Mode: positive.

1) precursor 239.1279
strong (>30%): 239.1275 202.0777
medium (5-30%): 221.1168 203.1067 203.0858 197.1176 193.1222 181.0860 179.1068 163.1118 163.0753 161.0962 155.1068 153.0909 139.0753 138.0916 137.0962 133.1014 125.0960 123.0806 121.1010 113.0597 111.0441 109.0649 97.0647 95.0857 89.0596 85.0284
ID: Composition C13H19O4+; not identified further. Observed at 5.8 min.
Annotated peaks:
- m/z 85.0284 C4H5O2+
- m/z 89.0596 C4H9O2+
- m/z 95.0857 C7H11+
- m/z 97.0647 C6H9O+
- m/z 109.0649 C7H9O+
- m/z 111.0441 C6H7O2+
- m/z 113.0597 C6H9O2+
- m/z 121.1010 C9H13+
- m/z 123.0806 C8H11O+
- m/z 125.0960 C8H13O+
- m/z 133.1014 C10H13+
- m/z 137.0962 C9H13O+
- m/z 139.0753 C8H11O2+
- m/z 153.0909 C9H13O2+
- m/z 155.1068 C9H15O2+
- m/z 161.0962 C11H13O+
- m/z 163.0753 C10H11O2+
- m/z 163.1118 C11H15O+
- m/z 179.1068 C11H15O2+
- m/z 181.0860 C10H13O3+
- m/z 193.1222 C12H17O2+
- m/z 197.1176 C11H17O3+
- m/z 203.1067 C13H15O2+
- m/z 221.1168 C13H17O3+
- m/z 239.1275 C13H19O4+ precursor

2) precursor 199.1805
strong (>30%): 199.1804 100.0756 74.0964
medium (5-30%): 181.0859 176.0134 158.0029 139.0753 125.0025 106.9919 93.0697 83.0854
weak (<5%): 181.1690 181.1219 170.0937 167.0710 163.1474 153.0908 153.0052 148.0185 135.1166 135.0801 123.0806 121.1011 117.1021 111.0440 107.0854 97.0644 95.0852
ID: [M+H]+ of C11H22N2O; a weak lead is 3-cyclohexyl-1,1-diethylurea, CCN(CC)C(=O)NC1CCCCC1 or something close to it. Class: Organic carbonic acids and derivatives. Observed at 5.8 min.
Ranked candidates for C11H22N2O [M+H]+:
- 3-cyclohexyl-1,1-diethylurea, CCN(CC)C(=O)NC1CCCCC1: 47%
- something else: 53%
Annotated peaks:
- m/z 74.0964 C4H12N+
- m/z 83.0854 C6H11+
- m/z 93.0697 C7H9+
- m/z 100.0756 C5H10NO+
- m/z 117.1021 C5H13N2O+
- m/z 199.1804 C11H23N2O+ precursor

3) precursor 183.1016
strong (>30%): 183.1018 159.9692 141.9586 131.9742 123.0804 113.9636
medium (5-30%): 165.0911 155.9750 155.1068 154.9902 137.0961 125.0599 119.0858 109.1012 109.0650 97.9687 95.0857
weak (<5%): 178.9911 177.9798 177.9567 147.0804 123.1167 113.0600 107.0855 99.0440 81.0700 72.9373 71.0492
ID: Composition C10H15O3+; not identified further. This scan alone may not settle the call. Much of the strong signal is not assigned to this ion. Observed at 5.8 min.

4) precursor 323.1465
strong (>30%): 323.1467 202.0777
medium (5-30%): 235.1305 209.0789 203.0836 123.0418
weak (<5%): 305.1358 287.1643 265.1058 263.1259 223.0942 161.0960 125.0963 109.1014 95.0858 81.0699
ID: Best ion formula, uncertain: C15H24NaO6+. Observed at 5.9 min.

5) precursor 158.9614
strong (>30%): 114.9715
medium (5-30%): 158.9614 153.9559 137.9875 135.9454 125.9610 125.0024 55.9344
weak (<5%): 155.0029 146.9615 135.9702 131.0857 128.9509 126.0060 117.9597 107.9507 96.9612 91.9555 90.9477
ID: Reads as inorganic or metal-containing ion. Observed at 5.9 min.

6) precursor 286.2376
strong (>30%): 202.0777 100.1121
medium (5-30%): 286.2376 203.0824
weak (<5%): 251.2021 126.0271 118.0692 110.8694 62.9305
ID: Composition C16H32NO3+; not identified further. This scan alone may not settle the call. Much of the strong signal is not assigned to this ion. Observed at 5.9 min.

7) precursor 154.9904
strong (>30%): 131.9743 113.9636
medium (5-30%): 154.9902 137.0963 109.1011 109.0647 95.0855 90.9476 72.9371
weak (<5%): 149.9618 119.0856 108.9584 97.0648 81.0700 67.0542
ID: Probably not a sample metabolite as such: iron adduct ion, FeC4H7N2O+. Observed at 5.9 min.

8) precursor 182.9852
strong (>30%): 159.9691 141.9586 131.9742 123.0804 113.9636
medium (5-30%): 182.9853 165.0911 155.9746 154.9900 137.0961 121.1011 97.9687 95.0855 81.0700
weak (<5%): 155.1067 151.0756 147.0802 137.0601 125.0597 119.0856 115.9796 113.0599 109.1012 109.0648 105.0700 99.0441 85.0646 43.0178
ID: Probably not a sample metabolite as such: iron adduct ion, FeC5H7N2O2+. This scan alone may not settle the call. Observed at 5.9 min.

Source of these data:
Listed for the study as a whole: Synechococcus, environmental samples
Acquired on: Orbitrap Exploris 480
Preparation in this study: Seawater DOM extracted by PPL SPE, mixed with Synechococcus methanol extract, redissolved in 50% methanol. Hypersil Gold C18 column, water/acetonitrile with 0.1% formic acid gradient, Orbitrap Exploris 480, HESI positive mode, MS2 DDA.
Material: algal extract only
Method: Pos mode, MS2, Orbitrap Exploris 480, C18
Project: DOM Interlab Ring Trial LCMS - Lab 26
MassIVE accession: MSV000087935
